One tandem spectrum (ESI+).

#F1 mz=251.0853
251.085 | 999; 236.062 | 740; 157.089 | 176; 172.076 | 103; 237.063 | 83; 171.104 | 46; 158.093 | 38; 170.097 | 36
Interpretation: Likely Dansylamide, CN(C)c1cccc2c(S(N)(=O)=O)cccc12 (C12H14N2O2S, [M+H]+). Class: Naphthalenes. (p = 0.74). Observed at 16.8 min.
Peaks: 251.085 precursor; 236.062 C11H12N2O2S+•; 172.076 C11H10NO+ (loss of CH5NOS); 157.089 C11H11N+•
Ranked candidates for C12H14N2O2S [M+H]+: Dansylamide, CN(C)c1cccc2c(S(N)(=O)=O)cccc12 (0.74); something else (0.26)

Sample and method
Source given for the study: environmental samples
Sample: material: fracking fluid; method: amino acid targeted analysis
Project: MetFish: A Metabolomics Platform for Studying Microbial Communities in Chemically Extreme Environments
